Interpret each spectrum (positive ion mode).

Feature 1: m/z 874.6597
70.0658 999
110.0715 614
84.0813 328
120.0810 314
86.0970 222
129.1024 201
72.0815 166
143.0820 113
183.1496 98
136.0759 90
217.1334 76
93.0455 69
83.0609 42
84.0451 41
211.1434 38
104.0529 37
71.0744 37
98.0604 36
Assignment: Fragments with one fitting formula: 143.0820 C6H11N2O2+, 136.0759 C8H10NO+, 129.1024 C6H13N2O+, 120.0810 C8H10N+, 110.0715 C5H8N3+, 93.0455 C5H5N2+, 86.0970 C5H12N+, 84.0813 C5H10N+, 72.0815 C4H10N+, 70.0658 C4H8N+. Often a marker: 120.0810 (phenylalanine immonium), 110.0715 (histidine immonium), 86.0970 (leucine or isoleucine immonium); isomers are possible. Elutes at 258 s.

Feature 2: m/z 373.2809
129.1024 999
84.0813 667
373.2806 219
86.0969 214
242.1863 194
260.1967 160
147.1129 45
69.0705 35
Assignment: Tentatively Leu-Lys-Leu, CC(C)CC(N)C(=O)NC(CCCCN)C(=O)NC(CC(C)C)C(=O)O or a related isomer (C18H36N4O4, [M+H]+). Elutes at 166 s.
Peaks: 84.0813: C5H10N+; 86.0969: C5H12N+; 129.1024: C6H13N2O+; 147.1129: C6H15N2O2+; 242.1863: C12H24N3O2+; 260.1967: C12H26N3O3+; 373.2806: C18H37N4O4+ precursor

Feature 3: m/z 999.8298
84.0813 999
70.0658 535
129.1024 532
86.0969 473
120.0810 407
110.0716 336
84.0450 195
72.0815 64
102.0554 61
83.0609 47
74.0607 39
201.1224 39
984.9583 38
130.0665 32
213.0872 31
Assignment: Fragments with one fitting formula: 129.1024 C6H13N2O+, 120.0810 C8H10N+, 110.0716 C5H8N3+, 102.0554 C4H8NO2+, 86.0969 C5H12N+, 84.0813 C5H10N+, 84.0450 C4H6NO+, 72.0815 C4H10N+, 70.0658 C4H8N+. Often a marker: 120.0810 (phenylalanine immonium), 110.0716 (histidine immonium), 86.0969 (leucine or isoleucine immonium); isomers are possible. Elutes at 267 s.

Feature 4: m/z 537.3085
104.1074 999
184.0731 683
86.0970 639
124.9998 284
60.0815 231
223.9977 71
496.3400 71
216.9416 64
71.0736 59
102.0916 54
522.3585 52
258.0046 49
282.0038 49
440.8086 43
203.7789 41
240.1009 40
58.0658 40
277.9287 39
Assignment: Fragments with one fitting formula: 104.1074 C5H14NO+, 102.0916 C5H12NO+, 86.0970 C5H12N+, 60.0815 C3H10N+. Often a marker: 104.1074 (choline); isomers are possible. Elutes at 406 s.

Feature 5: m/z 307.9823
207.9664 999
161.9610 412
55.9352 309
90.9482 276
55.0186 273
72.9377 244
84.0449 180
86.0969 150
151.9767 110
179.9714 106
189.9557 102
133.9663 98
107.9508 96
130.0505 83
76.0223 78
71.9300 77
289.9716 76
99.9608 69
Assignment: Reads as inorganic or metal-containing ion. Elutes at 31 s.

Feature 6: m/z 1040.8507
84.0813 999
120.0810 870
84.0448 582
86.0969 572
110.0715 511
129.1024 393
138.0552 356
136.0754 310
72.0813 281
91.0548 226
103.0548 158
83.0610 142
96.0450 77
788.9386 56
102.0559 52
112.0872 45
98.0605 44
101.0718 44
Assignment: Fragments with one fitting formula: 138.0552 C7H8NO2+, 129.1024 C6H13N2O+, 120.0810 C8H10N+, 110.0715 C5H8N3+, 103.0548 C8H7+, 102.0559 C4H8NO2+, 96.0450 C5H6NO+, 91.0548 C7H7+, 86.0969 C5H12N+, 84.0813 C5H10N+, 84.0448 C4H6NO+, 83.0610 C4H7N2+, 72.0813 C4H10N+. Often a marker: 120.0810 (phenylalanine immonium), 110.0715 (histidine immonium), 91.0548 (benzyl or tropylium); isomers are possible. Elutes at 303 s.

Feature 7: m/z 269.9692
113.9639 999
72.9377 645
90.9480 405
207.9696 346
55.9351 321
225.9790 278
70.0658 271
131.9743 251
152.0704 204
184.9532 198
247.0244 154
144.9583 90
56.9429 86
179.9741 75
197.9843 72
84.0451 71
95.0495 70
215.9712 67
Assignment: Reads as inorganic or metal-containing ion. Elutes at 35 s.

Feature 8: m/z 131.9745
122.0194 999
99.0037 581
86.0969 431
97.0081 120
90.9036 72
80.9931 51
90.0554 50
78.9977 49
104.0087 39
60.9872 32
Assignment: No annotation. Elutes at 94 s.

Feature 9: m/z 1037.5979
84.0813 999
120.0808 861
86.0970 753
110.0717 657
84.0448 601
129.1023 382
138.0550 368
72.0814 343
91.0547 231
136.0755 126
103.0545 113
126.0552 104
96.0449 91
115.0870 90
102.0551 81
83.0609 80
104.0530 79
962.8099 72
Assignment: Fragments with one fitting formula: 126.0552 C6H8NO2+, 120.0808 C8H10N+, 115.0870 C5H11N2O+, 110.0717 C5H8N3+, 103.0545 C8H7+, 102.0551 C4H8NO2+, 96.0449 C5H6NO+, 91.0547 C7H7+, 86.0970 C5H12N+, 84.0813 C5H10N+, 84.0448 C4H6NO+, 83.0609 C4H7N2+, 72.0814 C4H10N+. Often a marker: 120.0808 (phenylalanine immonium), 110.0717 (histidine immonium), 91.0547 (benzyl or tropylium); isomers are possible. Elutes at 338 s.

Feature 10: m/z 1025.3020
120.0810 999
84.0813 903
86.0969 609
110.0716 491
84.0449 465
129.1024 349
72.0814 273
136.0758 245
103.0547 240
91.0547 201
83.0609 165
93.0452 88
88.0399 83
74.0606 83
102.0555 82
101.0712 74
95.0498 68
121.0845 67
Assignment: Fragments with one fitting formula: 129.1024 C6H13N2O+, 120.0810 C8H10N+, 110.0716 C5H8N3+, 103.0547 C8H7+, 102.0555 C4H8NO2+, 101.0712 C4H9N2O+, 95.0498 C6H7O+, 93.0452 C5H5N2+, 91.0547 C7H7+, 88.0399 C3H6NO2+, 86.0969 C5H12N+, 84.0813 C5H10N+, 84.0449 C4H6NO+, 83.0609 C4H7N2+, 74.0606 C3H8NO+, 72.0814 C4H10N+. Often a marker: 120.0810 (phenylalanine immonium), 110.0716 (histidine immonium), 91.0547 (benzyl or tropylium); isomers are possible. Elutes at 276 s.

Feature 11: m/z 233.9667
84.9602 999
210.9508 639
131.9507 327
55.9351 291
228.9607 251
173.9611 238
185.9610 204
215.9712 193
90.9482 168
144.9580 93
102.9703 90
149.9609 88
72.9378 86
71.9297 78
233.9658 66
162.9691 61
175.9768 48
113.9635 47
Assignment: Reads as inorganic or metal-containing ion. Elutes at 270 s.

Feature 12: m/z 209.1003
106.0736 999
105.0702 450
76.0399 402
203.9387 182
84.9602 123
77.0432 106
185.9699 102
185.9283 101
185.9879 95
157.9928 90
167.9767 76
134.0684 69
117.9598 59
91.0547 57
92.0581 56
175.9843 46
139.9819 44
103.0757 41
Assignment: Ion formula C11H14NO3+; adduct and structure open. The selected precursor is its M+1 isotope peak. Elutes at 204 s.

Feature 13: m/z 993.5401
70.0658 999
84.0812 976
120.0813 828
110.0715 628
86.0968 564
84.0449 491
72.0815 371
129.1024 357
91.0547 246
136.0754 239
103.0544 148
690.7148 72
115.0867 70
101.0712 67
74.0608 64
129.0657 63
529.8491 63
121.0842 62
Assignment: Fragments with one fitting formula: 129.1024 C6H13N2O+, 129.0657 C5H9N2O2+, 120.0813 C8H10N+, 115.0867 C5H11N2O+, 110.0715 C5H8N3+, 103.0544 C8H7+, 101.0712 C4H9N2O+, 91.0547 C7H7+, 86.0968 C5H12N+, 84.0812 C5H10N+, 84.0449 C4H6NO+, 74.0608 C3H8NO+, 72.0815 C4H10N+, 70.0658 C4H8N+. Often a marker: 120.0813 (phenylalanine immonium), 110.0715 (histidine immonium), 91.0547 (benzyl or tropylium); isomers are possible. Elutes at 283 s.

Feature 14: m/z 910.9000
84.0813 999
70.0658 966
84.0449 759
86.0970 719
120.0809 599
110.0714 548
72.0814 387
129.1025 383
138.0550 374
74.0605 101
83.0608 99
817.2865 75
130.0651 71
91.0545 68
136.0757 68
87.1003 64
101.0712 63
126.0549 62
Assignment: Fragments with one fitting formula: 130.0651 C9H8N+, 129.1025 C6H13N2O+, 120.0809 C8H10N+, 110.0714 C5H8N3+, 101.0712 C4H9N2O+, 91.0545 C7H7+, 86.0970 C5H12N+, 84.0813 C5H10N+, 84.0449 C4H6NO+, 83.0608 C4H7N2+, 74.0605 C3H8NO+, 72.0814 C4H10N+, 70.0658 C4H8N+. Often a marker: 120.0809 (phenylalanine immonium), 110.0714 (histidine immonium), 86.0970 (leucine or isoleucine immonium); isomers are possible. Elutes at 314 s.

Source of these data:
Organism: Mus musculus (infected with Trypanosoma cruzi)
Acquired on: Q Exactive
Preparation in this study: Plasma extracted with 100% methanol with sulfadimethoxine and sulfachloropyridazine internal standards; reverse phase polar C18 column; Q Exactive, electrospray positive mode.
Sample: latitude and longitude as deposited: 35.19 N, 97.44 W; treatment: carnitine; method: polar C18, positive mode, Q Exactive; extract: methanol (100%); material: blood plasma; health: acute Chagas disease
Data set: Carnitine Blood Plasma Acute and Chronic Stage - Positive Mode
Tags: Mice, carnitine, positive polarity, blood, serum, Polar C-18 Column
